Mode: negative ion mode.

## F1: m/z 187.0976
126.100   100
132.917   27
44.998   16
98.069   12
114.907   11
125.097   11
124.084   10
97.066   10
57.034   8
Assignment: The ion is C9H15O4-. Some main peaks are unassigned, so the spectrum may be mixed. Eluted at 438 s. Collision energy 35.

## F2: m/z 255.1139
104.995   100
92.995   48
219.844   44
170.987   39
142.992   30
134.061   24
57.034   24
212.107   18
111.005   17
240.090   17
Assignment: Best ion formula, uncertain: C15H15N2O2-. Some main peaks are unassigned, so the spectrum may be mixed. The spectrum may be mixed. Eluted at 433 s. Collision energy 35.

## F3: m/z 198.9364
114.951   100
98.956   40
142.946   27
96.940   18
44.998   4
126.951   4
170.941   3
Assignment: Reads as inorganic or metal-containing ion. Eluted at 436 s. Collision energy 35.

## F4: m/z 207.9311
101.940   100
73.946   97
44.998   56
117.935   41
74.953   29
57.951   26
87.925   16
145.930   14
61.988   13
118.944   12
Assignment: Reads as inorganic or metal-containing ion. Eluted at 445 s. Collision energy 35.

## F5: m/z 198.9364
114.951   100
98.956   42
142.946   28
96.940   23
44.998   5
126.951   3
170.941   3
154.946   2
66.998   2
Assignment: Reads as inorganic or metal-containing ion. Eluted at 433 s. Collision energy 35.

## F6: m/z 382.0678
231.992   100
161.015   23
229.996   18 (C8H4F2N2O2S-•)
230.999   17
162.023   13 (C5H8NO3S-)
220.004   13
211.985   7
172.037   6
203.082   4
149.048   3
Assignment: Tentatively Pantoprazole, COc1ccnc(CS(=O)c2nc3cc(OC(F)F)ccc3[nH]2)c1OC (C16H15F2N3O4S, [M-H]-). Class: Benzimidazoles. Eluted at 443 s. Collision energy 35.
Candidates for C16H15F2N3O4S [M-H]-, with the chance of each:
- 0.53 Pantoprazole, COc1ccnc(CS(=O)c2nc3cc(OC(F)F)ccc3[nH]2)c1OC
- 0.47 something else

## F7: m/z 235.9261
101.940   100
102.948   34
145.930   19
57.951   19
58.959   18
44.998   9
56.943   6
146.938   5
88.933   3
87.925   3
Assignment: Reads as inorganic or metal-containing ion. Eluted at 434 s. Collision energy 35.

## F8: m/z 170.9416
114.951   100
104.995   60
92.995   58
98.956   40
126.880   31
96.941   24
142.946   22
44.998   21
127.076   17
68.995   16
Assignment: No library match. No formula scored well. The spectrum may be mixed. Eluted at 436 s. Collision energy 35.

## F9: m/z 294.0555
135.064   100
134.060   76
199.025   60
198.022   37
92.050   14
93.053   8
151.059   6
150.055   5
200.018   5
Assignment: The ion is C12H12N3O4S-. Eluted at 441 s. Collision energy 35.

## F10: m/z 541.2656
75.008   100 (C2H3O3-)
85.029   63 (C4H5O2-)
113.024   61 (C5H5O3-)
71.013   18 (C3H3O2-)
114.027   14
125.060   13 (C7H9O2-)
72.993   13 (C2HO3-)
86.032   9
336.225   7
126.063   7
Assignment: C27H41O11-; most likely C27H42O11 as [M-H]-. No structure assigned. Class: Steroids and steroid derivatives. Eluted at 444 s. Collision energy 35.
Candidates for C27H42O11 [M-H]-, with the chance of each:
- 0.24 Cortolone-3-glucuronide, CC12CC(OC3OC(C(=O)O)C(O)C(O)C3O)CCC1CCC1C2C(=O)CC2(C)C1CCC2(O)C(O)CO
- 0.13 CC12CCC(O)CC1CCC1C2C(O)CC2(C)C1CCC2(O)C(=O)COC1OC(C(=O)O)C(O)C(O)C1O
- 0.13 CC12CCC(OC3OC(C(=O)O)C(O)C(O)C3O)CC1CCC1C2C(O)CC2(C)C1CCC2(O)C(=O)CO
- 0.50 something else

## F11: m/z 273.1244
92.995   100
59.013   48 (C2H3O2-)
134.060   38 (C8H8NO-)
255.113   37 (C15H15N2O2-)
170.987   23
138.055   22 (C7H8NO2-)
95.050   20 (C6H7O-)
87.008   20 (C3H3O3-)
57.034   19 (C3H5O-)
68.995   19
Assignment: Best ion formula, uncertain: C15H17N2O3-. This ion alone may not settle the call. Eluted at 432 s. Collision energy 35.

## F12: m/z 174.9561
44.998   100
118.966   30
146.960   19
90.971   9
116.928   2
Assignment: Reads as inorganic or metal-containing ion. Eluted at 437 s. Collision energy 35.

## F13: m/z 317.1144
255.113   100 (C15H15N2O2-)
134.060   63 (C8H8NO-)
138.055   52 (C7H8NO2-)
212.107   35 (C14H14NO-)
112.985   34
240.089   23 (C14H12N2O2-•)
136.076   23 (C8H10NO-)
95.050   21 (C6H7O-)
99.045   17 (C5H7O2-)
159.056   16 (C9H7N2O-)
Assignment: Tentatively C=CC1=C(C)C(O)(C=C2NC(=O)C(CCC(=O)O)=C2C)NC1=O or a related isomer (C16H18N2O5, [M-H]-). This scan alone may not settle the call. Eluted at 431 s. Collision energy 35.
Candidates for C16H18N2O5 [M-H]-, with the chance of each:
- 0.07 C=CC1=C(C)C(O)(C=C2NC(=O)C(CCC(=O)O)=C2C)NC1=O
- 0.06 C=CC1=C(C)C(=O)NC1(O)C=C1NC(=O)C(CCC(=O)O)=C1C
- 0.03 C=CC1=C(C)C(=CC2(O)NC(=O)C(CCC(=O)O)=C2C)NC1=O
- 0.84 something else

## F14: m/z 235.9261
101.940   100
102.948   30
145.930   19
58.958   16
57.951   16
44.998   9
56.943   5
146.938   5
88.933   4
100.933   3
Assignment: Reads as inorganic or metal-containing ion. Eluted at 440 s. Collision energy 35.

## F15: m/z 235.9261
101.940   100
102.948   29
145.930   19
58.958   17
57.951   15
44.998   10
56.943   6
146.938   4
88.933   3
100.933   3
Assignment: Reads as inorganic or metal-containing ion. Eluted at 443 s. Collision energy 35.

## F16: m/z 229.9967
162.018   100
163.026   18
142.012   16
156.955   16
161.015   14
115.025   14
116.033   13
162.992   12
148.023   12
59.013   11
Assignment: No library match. No formula scored well. Eluted at 442 s. Collision energy 35.

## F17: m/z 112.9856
68.995   100 (CF3-)
44.998   59
Assignment: [M-H]- of C2HF3O2, probably Trifluoroacetic acid, O=C(O)C(F)(F)F. Class: Carboxylic acids and derivatives. Eluted at 437 s. Collision energy 35.
Candidates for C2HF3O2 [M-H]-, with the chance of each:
- 0.81 Trifluoroacetic acid, O=C(O)C(F)(F)F
- 0.19 something else

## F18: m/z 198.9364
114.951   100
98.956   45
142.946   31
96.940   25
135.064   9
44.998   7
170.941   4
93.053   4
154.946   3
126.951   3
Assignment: Reads as inorganic or metal-containing ion. Eluted at 443 s. Collision energy 35.

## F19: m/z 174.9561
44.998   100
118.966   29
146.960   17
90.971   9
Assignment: Reads as inorganic or metal-containing ion. Eluted at 441 s. Collision energy 35.

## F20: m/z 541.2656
541.263   100 (C27H41O11- precursor)
256.235   62
75.008   46 (C2H3O3-)
255.232   42 (C16H31O2-)
113.024   29 (C5H5O3-)
85.029   21 (C4H5O2-)
481.307   12
174.955   11
144.042   11
195.848   11
Assignment: Best ion formula, uncertain: C27H41O11-. This scan alone may not settle the call. Eluted at 438 s. Collision energy 35.

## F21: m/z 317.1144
255.113   100 (C15H15N2O2-)
134.061   84 (C8H8NO-)
230.118   41 (C14H16NO2-)
138.056   36 (C7H8NO2-)
122.061   34 (C7H8NO-)
136.076   25 (C8H10NO-)
212.107   25 (C14H14NO-)
120.045   19 (C7H6NO-)
159.056   19 (C9H7N2O-)
152.071   18 (C8H10NO2-)
Assignment: Tentatively C=CC1=C(C)C(O)(C=C2NC(=O)C(CCC(=O)O)=C2C)NC1=O or a related isomer (C16H18N2O5, [M-H]-). This scan alone may not settle the call. Eluted at 439 s. Collision energy 35.
Candidates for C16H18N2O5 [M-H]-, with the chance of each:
- 0.07 C=CC1=C(C)C(O)(C=C2NC(=O)C(CCC(=O)O)=C2C)NC1=O
- 0.06 C=CC1=C(C)C(=O)NC1(O)C=C1NC(=O)C(CCC(=O)O)=C1C
- 0.03 C=CC1=C(C)C(=CC2(O)NC(=O)C(CCC(=O)O)=C2C)NC1=O
- 0.84 something else

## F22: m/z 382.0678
229.996   100 (C8H4F2N2O2S-•)
161.015   18
162.023   10 (C5H8NO3S-)
209.989   6
161.989   4
178.991   2
230.999   2
Assignment: C16H14F2N3O4S-; most likely C16H15F2N3O4S as [M-H]-. No structure assigned. Class: Benzimidazoles. Eluted at 440 s. Collision energy 35.
Candidates, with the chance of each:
- 0.30 Pantoprazole, COc1ccnc(CS(=O)c2nc3cc(OC(F)F)ccc3[nH]2)c1OC as [M-H]-
- 0.04 Cc1cccnc1CS(=O)c1nc2ccc(OC(F)F)cc2[nH]1 as [M+HCOO]-
- 0.66 something else

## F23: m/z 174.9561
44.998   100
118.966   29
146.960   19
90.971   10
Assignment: Reads as inorganic or metal-containing ion. Eluted at 434 s. Collision energy 35.

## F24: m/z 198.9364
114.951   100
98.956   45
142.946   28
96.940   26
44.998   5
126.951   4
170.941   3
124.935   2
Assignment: Reads as inorganic or metal-containing ion. Eluted at 439 s. Collision energy 35.

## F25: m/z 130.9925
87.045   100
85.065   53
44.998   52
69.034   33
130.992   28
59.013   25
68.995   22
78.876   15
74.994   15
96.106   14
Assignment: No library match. No formula scored well. Eluted at 432 s. Collision energy 35.

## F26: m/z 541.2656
541.264   100 (C27H41O11- precursor)
113.024   53 (C5H5O3-)
75.008   50 (C2H3O3-)
256.235   49
85.029   36 (C4H5O2-)
255.232   33 (C16H31O2-)
87.008   11 (C3H3O3-)
105.142   10
481.314   9
499.251   9 (C25H39O10-)
Assignment: Best ion formula, uncertain: C27H41O11-. Eluted at 441 s. Collision energy 35.
Candidates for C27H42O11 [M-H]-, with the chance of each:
- 0.34 CC12CCC(O)CC1CCC1C2C(O)CC2(C)C1CCC2(O)C(=O)COC1OC(C(=O)O)C(O)C(O)C1O
- 0.20 Cortolone-3-glucuronide, CC12CC(OC3OC(C(=O)O)C(O)C(O)C3O)CCC1CCC1C2C(=O)CC2(C)C1CCC2(O)C(O)CO
- 0.05 CC12CCC(OC3OC(C(=O)O)C(O)C(O)C3O)CC1CCC1C2C(O)CC2(C)C1CCC2(O)C(=O)CO
- 0.41 something else

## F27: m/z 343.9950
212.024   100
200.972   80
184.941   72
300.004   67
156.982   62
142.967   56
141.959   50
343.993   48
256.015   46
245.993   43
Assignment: Reads as inorganic or metal-containing ion. Eluted at 436 s. Collision energy 35.

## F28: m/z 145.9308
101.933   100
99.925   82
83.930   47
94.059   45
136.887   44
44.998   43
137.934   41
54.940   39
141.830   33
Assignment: Reads as inorganic or metal-containing ion. Eluted at 445 s. Collision energy 35.

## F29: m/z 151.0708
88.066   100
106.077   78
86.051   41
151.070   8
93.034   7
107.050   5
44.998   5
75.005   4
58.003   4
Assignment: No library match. No formula scored well. Eluted at 432 s. Collision energy 35.

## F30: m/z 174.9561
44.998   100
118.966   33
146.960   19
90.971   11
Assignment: Reads as inorganic or metal-containing ion. Eluted at 445 s. Collision energy 35.

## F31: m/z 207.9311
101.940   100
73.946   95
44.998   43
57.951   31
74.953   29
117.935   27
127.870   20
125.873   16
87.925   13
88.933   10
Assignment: Reads as inorganic or metal-containing ion. Eluted at 437 s. Collision energy 35.

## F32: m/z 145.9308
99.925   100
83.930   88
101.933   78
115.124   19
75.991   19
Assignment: Reads as inorganic or metal-containing ion. Eluted at 437 s. Collision energy 35.

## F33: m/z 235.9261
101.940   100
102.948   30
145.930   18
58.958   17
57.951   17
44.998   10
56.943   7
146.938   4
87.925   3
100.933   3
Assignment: Reads as inorganic or metal-containing ion. Eluted at 437 s. Collision energy 35.

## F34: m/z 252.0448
63.962   100
157.015   75
156.012   52 (C6H6NO2S-)
93.053   29
92.050   25 (C6H6N-)
92.995   13
116.928   11
116.995   8
64.962   6
68.995   5
Assignment: C10H10N3O3S-; most likely C10H11N3O3S as [M-H]-. No structure assigned. Class: Benzene and substituted derivatives. This scan alone may not settle the call. Eluted at 435 s. Collision energy 35.

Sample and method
Sample origin: Homo sapiens
Instrument: Thermo Orbitrap Fusion Lumos Tribrid
Clinical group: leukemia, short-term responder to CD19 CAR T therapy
Treatment: CD19 CAR T cell therapy
Method: reversed-phase negative
Material: bone marrow serum
Time: day 28 after CAR T infusion
This injection: sample source: Bone marrow serum
Study: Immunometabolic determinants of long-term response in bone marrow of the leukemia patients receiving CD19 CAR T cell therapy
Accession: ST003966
